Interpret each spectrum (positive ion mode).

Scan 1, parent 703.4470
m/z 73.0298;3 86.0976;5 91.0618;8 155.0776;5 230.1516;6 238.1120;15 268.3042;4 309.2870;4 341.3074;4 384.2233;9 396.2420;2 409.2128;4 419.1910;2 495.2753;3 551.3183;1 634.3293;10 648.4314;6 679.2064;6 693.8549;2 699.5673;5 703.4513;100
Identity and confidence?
Small ions: 86.0976 C5H12N+, 73.0298 C3H5O2+. Elutes at 202 s.

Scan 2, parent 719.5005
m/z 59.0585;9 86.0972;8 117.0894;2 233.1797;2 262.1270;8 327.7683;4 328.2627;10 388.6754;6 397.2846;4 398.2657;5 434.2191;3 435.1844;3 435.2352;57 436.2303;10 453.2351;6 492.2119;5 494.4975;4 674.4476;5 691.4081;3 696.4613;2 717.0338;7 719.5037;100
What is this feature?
Small ions: 86.0972 C5H12N+, 59.0585 C2H7N2+. Elutes at 203 s.

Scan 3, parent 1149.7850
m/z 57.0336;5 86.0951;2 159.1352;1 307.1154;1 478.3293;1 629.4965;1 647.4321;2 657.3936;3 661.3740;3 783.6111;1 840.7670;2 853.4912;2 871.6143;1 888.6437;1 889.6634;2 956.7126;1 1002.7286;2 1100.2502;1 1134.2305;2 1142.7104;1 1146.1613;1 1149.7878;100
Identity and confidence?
Small ions: 86.0951 C5H12N+, 57.0336 C3H5O+. Elutes at 204 s.

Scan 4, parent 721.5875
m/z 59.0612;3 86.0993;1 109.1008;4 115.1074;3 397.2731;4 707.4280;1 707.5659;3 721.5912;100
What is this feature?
Best ion formula, uncertain: C51H77O2+. This scan alone may not settle the call. Elutes at 205 s.

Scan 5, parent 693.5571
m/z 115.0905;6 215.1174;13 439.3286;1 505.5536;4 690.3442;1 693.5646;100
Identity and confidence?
Best ion formula, uncertain: C40H78NaO7+. This scan alone may not settle the call. Elutes at 214 s.

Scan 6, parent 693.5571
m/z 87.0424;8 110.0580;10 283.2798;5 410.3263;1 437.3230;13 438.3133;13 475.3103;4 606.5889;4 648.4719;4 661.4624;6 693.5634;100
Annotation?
Best ion formula, uncertain: C40H78NaO7+. This scan alone may not settle the call. Elutes at 214 s.

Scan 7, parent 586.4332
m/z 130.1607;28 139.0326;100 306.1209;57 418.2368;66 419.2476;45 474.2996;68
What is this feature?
Best ion formula, uncertain: C36H61NO3P+. This scan alone may not settle the call. Some main peaks are unassigned, so the spectrum may be mixed. Elutes at 217 s.

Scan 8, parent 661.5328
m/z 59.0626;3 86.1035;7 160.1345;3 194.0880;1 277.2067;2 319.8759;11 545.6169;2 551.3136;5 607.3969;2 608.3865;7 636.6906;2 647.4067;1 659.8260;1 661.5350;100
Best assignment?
Best ion formula, uncertain: C39H74NaO6+. This scan alone may not settle the call. Elutes at 219 s.

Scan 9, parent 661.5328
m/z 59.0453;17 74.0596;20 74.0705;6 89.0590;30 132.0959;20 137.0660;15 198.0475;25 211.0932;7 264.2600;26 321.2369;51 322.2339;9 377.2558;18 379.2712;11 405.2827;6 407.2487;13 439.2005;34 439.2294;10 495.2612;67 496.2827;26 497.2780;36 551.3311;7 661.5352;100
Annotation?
Best ion formula, uncertain: C39H74NaO6+. This scan alone may not settle the call. Some main peaks are unassigned, so the spectrum may be mixed. Elutes at 219 s.

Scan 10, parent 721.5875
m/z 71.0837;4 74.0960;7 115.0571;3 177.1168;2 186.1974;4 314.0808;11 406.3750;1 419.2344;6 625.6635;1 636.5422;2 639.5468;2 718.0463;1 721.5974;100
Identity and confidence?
Small ions: 74.0960 C4H12N+, 71.0837 C5H11+. Elutes at 220 s.

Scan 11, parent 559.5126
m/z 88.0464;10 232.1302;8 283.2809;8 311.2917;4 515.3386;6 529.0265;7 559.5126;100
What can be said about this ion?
Best ion formula, uncertain: C34H68N2NaO2+. This ion alone may not settle the call. Elutes at 224 s.

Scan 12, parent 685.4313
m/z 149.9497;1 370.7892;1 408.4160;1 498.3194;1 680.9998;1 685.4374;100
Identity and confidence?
Ion formula C42H63NaO4P+; adduct and structure open. This ion alone may not settle the call. Elutes at 226 s.

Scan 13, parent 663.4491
m/z 65.0422;1 383.1468;2 385.1588;1(C22H26O4P+) 439.2055;1(C26H32O4P+) 495.2590;7 496.2591;1 551.3223;8(C34H48O4P+ (C8H16 lost)) 552.3267;3 553.0341;1 607.3862;16(C38H56O4P+ (C4H8 lost)) 608.3956;7 648.0251;1 663.4553;100(C42H64O4P+ precursor)
Which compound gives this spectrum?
Likely Tris(2,4-di-tert-butylphenyl)phosphate, CC(C)(C)c1ccc(OP(=O)(Oc2ccc(C(C)(C)C)cc2C(C)(C)C)Oc2ccc(C(C)(C)C)cc2C(C)(C)C)c(C(C)(C)C)c1 (C42H63O4P, [M+H]+). Class: Organic phosphoric acids and derivatives. (p = 0.87). Elutes at 226 s.
Candidates for C42H63O4P [M+H]+, with the chance of each: Tris(2,4-di-tert-butylphenyl)phosphate, CC(C)(C)c1ccc(OP(=O)(Oc2ccc(C(C)(C)C)cc2C(C)(C)C)Oc2ccc(C(C)(C)C)cc2C(C)(C)C)c(C(C)(C)C)c1 0.87; not listed 0.13

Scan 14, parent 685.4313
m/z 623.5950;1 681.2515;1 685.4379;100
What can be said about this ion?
Ion formula C42H63NaO4P+; adduct and structure open. This ion alone may not settle the call. Elutes at 227 s.

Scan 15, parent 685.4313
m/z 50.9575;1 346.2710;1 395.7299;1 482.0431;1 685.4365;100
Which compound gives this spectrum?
Ion formula C42H63NaO4P+; adduct and structure open. This ion alone may not settle the call. Elutes at 228 s.

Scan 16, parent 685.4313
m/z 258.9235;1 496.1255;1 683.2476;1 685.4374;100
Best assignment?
Ion formula C42H63NaO4P+; adduct and structure open. This ion alone may not settle the call. Elutes at 228 s.

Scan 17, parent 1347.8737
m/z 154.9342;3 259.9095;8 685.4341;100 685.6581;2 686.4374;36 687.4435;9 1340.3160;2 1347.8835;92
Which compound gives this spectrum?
Ion formula C84H126NaO8P2+; adduct and structure open. This ion alone may not settle the call. Some main peaks are unassigned, so the spectrum may be mixed. Elutes at 228 s.

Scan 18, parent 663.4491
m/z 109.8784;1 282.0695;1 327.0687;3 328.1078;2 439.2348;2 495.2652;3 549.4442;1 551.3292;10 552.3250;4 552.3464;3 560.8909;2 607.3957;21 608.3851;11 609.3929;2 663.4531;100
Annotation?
Ion formula C42H64O4P+; adduct and structure open. This scan alone may not settle the call. Elutes at 229 s.

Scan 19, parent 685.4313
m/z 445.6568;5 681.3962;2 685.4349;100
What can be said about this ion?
Ion formula C42H63NaO4P+; adduct and structure open. This ion alone may not settle the call. Elutes at 229 s.

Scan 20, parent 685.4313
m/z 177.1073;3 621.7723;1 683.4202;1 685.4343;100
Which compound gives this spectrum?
Ion formula C42H63NaO4P+; adduct and structure open. This ion alone may not settle the call. Elutes at 229 s.

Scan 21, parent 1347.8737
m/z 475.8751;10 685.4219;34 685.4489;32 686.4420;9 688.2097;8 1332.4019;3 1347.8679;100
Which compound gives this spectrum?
Ion formula C84H126NaO8P2+; adduct and structure open. This ion alone may not settle the call. Elutes at 229 s.

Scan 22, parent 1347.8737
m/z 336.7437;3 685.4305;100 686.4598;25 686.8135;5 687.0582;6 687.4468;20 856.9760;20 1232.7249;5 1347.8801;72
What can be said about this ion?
Ion formula C84H126NaO8P2+; adduct and structure open. This ion alone may not settle the call. Elutes at 230 s.

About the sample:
Organism or sample type: Antarctic bacteria
MS platform: Agilent QTOF
Sample metadata: medium: ISP4; treatment: untreated control
Study: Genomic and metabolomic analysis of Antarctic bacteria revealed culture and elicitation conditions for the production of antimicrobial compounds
